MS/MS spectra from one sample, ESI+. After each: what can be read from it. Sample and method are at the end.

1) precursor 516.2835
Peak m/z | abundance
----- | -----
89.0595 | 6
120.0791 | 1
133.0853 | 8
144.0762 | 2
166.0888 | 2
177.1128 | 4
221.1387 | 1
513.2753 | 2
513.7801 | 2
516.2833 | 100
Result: Small ions: 144.0762 C5H10N3O2+, 89.0595 C4H9O2+. Possible markers: 89.0595 (polyethylene glycol unit). Elutes at 3.9 min.

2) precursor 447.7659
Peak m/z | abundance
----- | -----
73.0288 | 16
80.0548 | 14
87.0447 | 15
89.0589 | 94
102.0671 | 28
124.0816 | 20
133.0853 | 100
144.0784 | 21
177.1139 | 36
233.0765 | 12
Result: Small ions: 133.0853 C6H13O3+, 89.0589 C4H9O2+, 73.0288 C3H5O2+. Possible markers: 133.0853 (polyethylene glycol unit), 89.0589 (polyethylene glycol unit). Elutes at 3.8 min.

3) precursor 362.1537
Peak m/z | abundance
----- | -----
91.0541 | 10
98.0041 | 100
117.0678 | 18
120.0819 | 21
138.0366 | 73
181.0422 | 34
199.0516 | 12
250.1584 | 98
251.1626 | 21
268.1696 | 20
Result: Small ions: 91.0541 C7H7+. Elutes at 5.0 min.

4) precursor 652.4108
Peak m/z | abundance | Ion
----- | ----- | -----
87.0436 | 9 | C4H7O2+
89.0597 | 41 | C4H9O2+
133.0852 | 100 | C6H13O3+
175.0958 | 9 | C8H15O4+
177.1125 | 39 | 
178.1162 | 9 | 
221.1368 | 10 | C10H21O5+
622.0261 | 8 | 
635.3790 | 10 | 
636.3875 | 9 | 
Result: Likely HO-PEG14-OH, OCCOCCOCCOCCOCCOCCOCCOCCOCCOCCOCCOCCOCCOCCO (C28H58O15, [M+NH4]+). Likely class: Organooxygen compounds. Elutes at 3.5 min.
Ranked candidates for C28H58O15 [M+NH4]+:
- HO-PEG14-OH, OCCOCCOCCOCCOCCOCCOCCOCCOCCOCCOCCOCCOCCOCCO, p=0.84
- other, p=0.16

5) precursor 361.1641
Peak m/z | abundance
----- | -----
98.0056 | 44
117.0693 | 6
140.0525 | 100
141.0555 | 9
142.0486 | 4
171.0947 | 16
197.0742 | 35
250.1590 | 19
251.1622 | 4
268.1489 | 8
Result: Formula candidates: C12H29N2O8S+ 0.08. Small ions: 117.0693 C9H9+. Elutes at 6.0 min.

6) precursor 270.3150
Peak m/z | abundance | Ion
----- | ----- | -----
102.1277 | 3 | C6H16N+
186.2211 | 75 | C12H28N+ loss of C6H12
187.2237 | 12 | 
270.3144 | 100 | C18H40N+ precursor
Result: Tentative composition C18H40N+. Elutes at 5.8 min.

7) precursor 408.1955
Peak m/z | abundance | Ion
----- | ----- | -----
84.0806 | 19 | C5H10N+
108.0441 | 12 | C6H6NO+
120.0798 | 15 | C8H10N+
125.1067 | 100 | C7H13N2+
140.0158 | 13 | C6H6NOS+
146.0955 | 22 | C10H12N+
156.0107 | 83 | C6H6NO2S+
217.1442 | 10 | 
234.1719 | 21 | C14H22N2O+•
390.1849 | 27 | C20H28N3O3S+ loss of H2O
Result: [M+H]+ of C20H29N3O4S; best candidate, uncertain: CC(C)(O)CN(CC(O)C(N)Cc1ccccc1)S(=O)(=O)c1ccc(N)cc1. Likely class: Benzene and substituted derivatives. Elutes at 3.5 min.
Ranked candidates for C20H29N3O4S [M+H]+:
- CC(C)(O)CN(CC(O)C(N)Cc1ccccc1)S(=O)(=O)c1ccc(N)cc1, p=0.63
- other, p=0.37

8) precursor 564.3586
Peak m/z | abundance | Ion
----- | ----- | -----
86.0960 | 8 | 
89.0585 | 34 | C4H9O2+
90.0613 | 9 | 
103.0379 | 7 | C4H7O3+
129.1018 | 12 | 
133.0851 | 100 | C6H13O3+
136.0752 | 8 | 
175.0942 | 9 | 
177.1118 | 44 | C8H17O4+
547.3256 | 9 | 
Result: Likely dodecaethylene glycol, OCCOCCOCCOCCOCCOCCOCCOCCOCCOCCOCCOCCO (C24H50O13, [M+NH4]+). Likely class: Organooxygen compounds. Elutes at 3.3 min.
Ranked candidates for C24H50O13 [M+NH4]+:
- dodecaethylene glycol, OCCOCCOCCOCCOCCOCCOCCOCCOCCOCCOCCOCCO, p=0.74
- other, p=0.26

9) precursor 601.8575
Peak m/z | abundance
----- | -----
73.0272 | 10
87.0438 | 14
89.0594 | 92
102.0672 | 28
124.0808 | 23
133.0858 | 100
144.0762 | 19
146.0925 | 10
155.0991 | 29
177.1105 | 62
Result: Small ions: 144.0762 C5H10N3O2+, 133.0858 C6H13O3+, 89.0594 C4H9O2+, 87.0438 C4H7O2+. Possible markers: 133.0858 (polyethylene glycol unit), 89.0594 (polyethylene glycol unit). Elutes at 4.1 min.

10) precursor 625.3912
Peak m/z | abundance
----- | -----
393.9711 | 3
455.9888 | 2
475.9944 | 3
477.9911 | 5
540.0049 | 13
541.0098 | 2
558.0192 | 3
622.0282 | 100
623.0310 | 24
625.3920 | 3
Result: The ion is C32H58NaO10+. Another ion of the same compound would help confirm this. Some main peaks are unassigned, so the spectrum may be mixed. Elutes at 8.7 min.

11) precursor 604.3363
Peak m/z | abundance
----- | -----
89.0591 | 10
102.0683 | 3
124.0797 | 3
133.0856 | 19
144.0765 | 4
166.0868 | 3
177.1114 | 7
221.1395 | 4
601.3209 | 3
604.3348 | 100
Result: Small ions: 133.0856 C6H13O3+, 89.0591 C4H9O2+. Possible markers: 133.0856 (polyethylene glycol unit), 89.0591 (polyethylene glycol unit). Elutes at 4.1 min.

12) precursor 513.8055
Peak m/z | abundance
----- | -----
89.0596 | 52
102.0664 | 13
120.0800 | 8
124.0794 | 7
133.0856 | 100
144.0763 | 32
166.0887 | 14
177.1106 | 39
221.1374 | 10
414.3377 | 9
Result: Small ions: 144.0763 C5H10N3O2+, 133.0856 C6H13O3+, 120.0800 C8H10N+, 89.0596 C4H9O2+. Possible markers: 133.0856 (polyethylene glycol unit), 89.0596 (polyethylene glycol unit). Elutes at 3.9 min.

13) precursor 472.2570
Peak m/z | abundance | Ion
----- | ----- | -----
89.0592 | 13 | 
102.0688 | 4 | 
133.0850 | 17 | 
144.0763 | 6 | C5H10N3O2+
177.1083 | 4 | 
221.1388 | 4 | 
345.1762 | 4 | 
469.2506 | 3 | 
469.7551 | 4 | 
472.2558 | 100 | C27H35N3NaO3+ precursor
Result: Tentative composition C27H35N3NaO3+. Another ion of the same compound would help confirm this. Elutes at 3.9 min.

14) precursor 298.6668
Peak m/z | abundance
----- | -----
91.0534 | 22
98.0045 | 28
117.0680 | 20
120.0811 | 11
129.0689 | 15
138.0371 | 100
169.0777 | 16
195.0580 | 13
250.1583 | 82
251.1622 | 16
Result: Small ions: 91.0534 C7H7+. Possible markers: 91.0534 (benzyl or tropylium). Elutes at 4.4 min.

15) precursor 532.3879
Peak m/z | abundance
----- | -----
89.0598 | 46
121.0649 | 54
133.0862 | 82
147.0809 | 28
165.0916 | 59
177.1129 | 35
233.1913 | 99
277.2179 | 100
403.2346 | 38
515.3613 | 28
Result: Precursor loses NH3 to 515.3613. Small ions: 133.0862 C6H13O3+, 121.0649 C8H9O+, 89.0598 C4H9O2+. Possible markers: 133.0862 (polyethylene glycol unit), 89.0598 (polyethylene glycol unit). Elutes at 6.7 min.

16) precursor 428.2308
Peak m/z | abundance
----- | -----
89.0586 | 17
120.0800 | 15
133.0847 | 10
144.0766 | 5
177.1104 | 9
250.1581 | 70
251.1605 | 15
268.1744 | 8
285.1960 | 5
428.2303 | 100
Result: Small ions: 120.0800 C8H10N+, 89.0586 C4H9O2+. Possible markers: 120.0800 (phenylalanine immonium), 89.0586 (polyethylene glycol unit). Elutes at 3.8 min.

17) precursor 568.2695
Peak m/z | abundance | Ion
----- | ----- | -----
108.0458 | 8 | 
129.0717 | 8 | 
129.1011 | 7 | C6H13N2O+
156.0109 | 100 | C6H6NO2S+
157.0147 | 15 | 
202.1574 | 13 | C14H20N+
241.0985 | 17 | C11H17N2O2S+
245.1651 | 23 | C15H21N2O+
261.1606 | 14 | 
392.2024 | 22 | 
Result: Tentative composition C27H42N3O8S+. Likely class: Benzene and substituted derivatives. Elutes at 4.4 min.

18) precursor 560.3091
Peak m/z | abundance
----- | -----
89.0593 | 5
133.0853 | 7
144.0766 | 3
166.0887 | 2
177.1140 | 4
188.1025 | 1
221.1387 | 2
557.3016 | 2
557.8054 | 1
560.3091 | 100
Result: Small ions: 133.0853 C6H13O3+, 89.0593 C4H9O2+. Possible markers: 133.0853 (polyethylene glycol unit), 89.0593 (polyethylene glycol unit). Elutes at 4.0 min.

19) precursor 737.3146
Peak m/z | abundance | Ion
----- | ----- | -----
155.0267 | 36 | C6H7N2OS+
187.0904 | 38 | 
195.0581 | 11 | C9H11N2OS+
213.0700 | 42 | C17H9+
266.1322 | 17 | 
284.1429 | 100 | 
285.1471 | 13 | 
312.1385 | 52 | 
382.1981 | 8 | 
426.1871 | 33 | 
Result: [M+H]+ of C37H48N6O6S2; best candidate, uncertain: Hydroxy Ritonavir, CC(C)C(NC(=O)N(C)Cc1csc(C(C)(C)O)n1)C(=O)NC(Cc1ccccc1)CC(O)C(Cc1ccccc1)NC(=O)OCc1cncs1. Likely class: Carboxylic acids and derivatives. Elutes at 5.3 min.
Ranked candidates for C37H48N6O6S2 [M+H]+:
- Hydroxy Ritonavir, CC(C)C(NC(=O)N(C)Cc1csc(C(C)(C)O)n1)C(=O)NC(Cc1ccccc1)CC(O)C(Cc1ccccc1)NC(=O)OCc1cncs1, p=0.67
- other, p=0.33

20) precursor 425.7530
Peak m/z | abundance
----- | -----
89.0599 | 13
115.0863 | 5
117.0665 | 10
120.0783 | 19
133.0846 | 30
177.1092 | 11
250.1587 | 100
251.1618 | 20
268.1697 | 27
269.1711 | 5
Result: Small ions: 115.0863 C5H11N2O+, 89.0599 C4H9O2+. Elutes at 3.8 min.

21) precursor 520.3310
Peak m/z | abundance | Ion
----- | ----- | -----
84.0433 | 34 | 
84.0791 | 47 | 
89.0595 | 41 | C4H9O2+
120.0803 | 56 | 
129.1031 | 81 | 
133.0845 | 100 | C6H13O3+
136.0747 | 62 | 
177.1109 | 70 | C8H17O4+
186.1239 | 38 | 
201.1247 | 38 | 
Result: Tentative composition C22H50NO12+. This scan alone may not settle the call. Elutes at 3.2 min.

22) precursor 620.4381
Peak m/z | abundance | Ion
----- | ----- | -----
89.0593 | 46 | C4H9O2+
121.0644 | 37 | C8H9O+
133.0854 | 99 | C6H13O3+
165.0905 | 40 | C10H13O2+
177.1120 | 47 | C8H17O4+
233.1898 | 69 | C16H25O+
277.2161 | 100 | C18H29O2+
540.0070 | 38 | 
603.4104 | 36 | C32H59O10+ loss of NH3
620.4370 | 26 | C32H62NO10+ precursor
Result: Tentatively CCCCCCCCc1ccc(OCCOCCOCCOCCOCCOCCOCCOCCOCCO)cc1 or a related isomer (C32H58O10, [M+NH4]+). Likely class: Benzene and substituted derivatives. Elutes at 6.7 min.
Ranked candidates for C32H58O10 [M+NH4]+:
- Igepal CA, CC(C)(C)CC(C)(C)c1ccc(OCCOCCOCCOCCOCCOCCOCCOCCOCCO)cc1, p=0.30
- CCCCCCCCc1ccc(OCCOCCOCCOCCOCCOCCOCCOCCOCCO)cc1, p=0.14
- other, p=0.56

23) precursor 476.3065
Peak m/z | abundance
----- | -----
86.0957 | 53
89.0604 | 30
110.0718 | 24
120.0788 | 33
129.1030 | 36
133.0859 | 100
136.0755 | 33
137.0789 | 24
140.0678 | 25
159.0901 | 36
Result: Tentative composition C20H46NO11+. Elutes at 3.1 min.

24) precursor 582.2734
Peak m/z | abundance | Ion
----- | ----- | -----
98.0056 | 42 | C4H4NS+
129.1009 | 27 | C6H13N2O+
169.0782 | 44 | C8H13N2S+
250.1598 | 100 | 
268.1721 | 25 | C15H26NOS+
311.1755 | 39 | C19H23N2O2+
347.1598 | 33 | C18H23N2O5+
365.1691 | 34 | C16H23N5O5+•
382.1940 | 28 | C22H28N3OS+
426.1822 | 58 | C23H28N3O3S+
Result: [M+H]+ of C30H39N5O5S; best candidate, uncertain: CNC(=O)NC(C(=O)NC(Cc1ccccc1)CC(O)C(Cc1ccccc1)NC(=O)OCc1cncs1)C(C)C. Likely class: Carboxylic acids and derivatives. Elutes at 4.8 min.
Ranked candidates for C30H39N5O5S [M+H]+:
- CNC(=O)NC(C(=O)NC(Cc1ccccc1)CC(O)C(Cc1ccccc1)NC(=O)OCc1cncs1)C(C)C, p=0.64
- other, p=0.36

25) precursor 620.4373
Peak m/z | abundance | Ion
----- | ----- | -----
89.0596 | 39 | C4H9O2+
121.0641 | 34 | C8H9O+
133.0853 | 91 | C6H13O3+
165.0900 | 43 | C10H13O2+
177.1117 | 43 | C8H17O4+
233.1896 | 70 | C16H25O+
277.2153 | 96 | C18H29O2+
477.9915 | 37 | 
540.0064 | 100 | 
603.4094 | 32 | C32H59O10+ loss of NH3
Result: The ion is C32H62NO10+. Likely class: Benzene and substituted derivatives. Elutes at 6.7 min.

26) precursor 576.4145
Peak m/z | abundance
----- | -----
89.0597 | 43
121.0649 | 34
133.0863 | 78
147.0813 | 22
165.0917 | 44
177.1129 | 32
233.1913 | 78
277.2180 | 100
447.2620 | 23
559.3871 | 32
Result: Precursor loses NH3 to 559.3871. Small ions: 121.0649 C8H9O+, 89.0597 C4H9O2+. Possible markers: 89.0597 (polyethylene glycol unit). Elutes at 6.7 min.

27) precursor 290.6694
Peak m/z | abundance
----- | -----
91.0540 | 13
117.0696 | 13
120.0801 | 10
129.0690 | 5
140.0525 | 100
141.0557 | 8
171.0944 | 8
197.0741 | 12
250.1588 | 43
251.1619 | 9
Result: No annotation. Elutes at 5.1 min.

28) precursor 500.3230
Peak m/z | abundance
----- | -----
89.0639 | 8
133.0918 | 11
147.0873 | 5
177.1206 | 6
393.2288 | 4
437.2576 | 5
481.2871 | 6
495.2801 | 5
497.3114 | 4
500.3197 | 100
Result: No confident match or formula. Elutes at 6.2 min.

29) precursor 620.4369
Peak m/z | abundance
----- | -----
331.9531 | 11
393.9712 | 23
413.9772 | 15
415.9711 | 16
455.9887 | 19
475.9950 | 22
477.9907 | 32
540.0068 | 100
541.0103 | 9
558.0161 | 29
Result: The ion is C32H62NO10+. This scan alone may not settle the call. Some main peaks are unassigned, so the spectrum may be mixed. Elutes at 6.8 min.

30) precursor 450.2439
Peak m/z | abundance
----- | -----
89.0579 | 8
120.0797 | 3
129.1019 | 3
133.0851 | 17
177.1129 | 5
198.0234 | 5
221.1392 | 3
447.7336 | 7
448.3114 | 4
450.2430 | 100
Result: Small ions: 129.1019 C6H13N2O+, 120.0797 C8H10N+. Possible markers: 120.0797 (phenylalanine immonium). Elutes at 3.8 min.

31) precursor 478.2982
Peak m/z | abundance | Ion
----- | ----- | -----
380.3312 | 100 | C27H42N+ loss of H2O4S
381.3371 | 22 | 
382.3449 | 24 | C27H44N+ loss of O4S
398.3408 | 19 | C27H44NO+ loss of SO3
399.3460 | 16 | 
401.3551 | 4 | 
478.2960 | 25 | C27H44NO4S+ precursor
Result: Tentative composition C27H44NO4S+. Likely class: Steroids and steroid derivatives. Elutes at 4.5 min.

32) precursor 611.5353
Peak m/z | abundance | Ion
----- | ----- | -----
115.0864 | 100 | C5H11N2O+
116.0681 | 12 | 
351.2995 | 36 | C21H39N2O2+
352.2894 | 13 | 
355.0717 | 14 | 
365.3147 | 11 | C22H41N2O2+
369.3120 | 38 | 
608.5380 | 43 | 
609.5370 | 25 | 
611.5392 | 39 | 
Result: Tentative composition C36H71N2O5+. The call may need more than this one scan. Elutes at 8.9 min.
Ranked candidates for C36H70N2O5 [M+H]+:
- CCCCCCCCCCCCCCCC(=O)OC(CCCCCCC)CCCCCCC(=O)NC(CCCN)C(=O)O, p=0.06
- CCCCCCCCCCCCCCCC(=O)OC(CCCCCCCCCCCC)CC(=O)NC(CCCN)C(=O)O (in silico), p=0.04
- other, p=0.90

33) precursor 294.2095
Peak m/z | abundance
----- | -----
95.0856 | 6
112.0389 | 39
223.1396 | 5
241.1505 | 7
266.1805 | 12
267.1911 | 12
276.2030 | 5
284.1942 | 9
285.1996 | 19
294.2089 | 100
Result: Unassigned. Elutes at 6.2 min.

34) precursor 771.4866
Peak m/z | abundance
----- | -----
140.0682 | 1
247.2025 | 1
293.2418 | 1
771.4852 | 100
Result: Tentative composition C39H72NaO13+. Another ion of the same compound would help confirm this. Elutes at 6.9 min.

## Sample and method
Species: Homo sapiens
MS platform: maXis
Preparation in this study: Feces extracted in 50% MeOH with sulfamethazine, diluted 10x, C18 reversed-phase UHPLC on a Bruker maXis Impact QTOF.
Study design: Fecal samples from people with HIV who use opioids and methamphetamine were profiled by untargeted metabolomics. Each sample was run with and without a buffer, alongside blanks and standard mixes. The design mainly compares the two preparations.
Clinical group: HIV infection with opioid and methamphetamine addiction
Extract: 50% methanol
Method: C18 RP-UHPLC, Bruker maXis Impact
Treatment: with buffer
Material: feces
Study: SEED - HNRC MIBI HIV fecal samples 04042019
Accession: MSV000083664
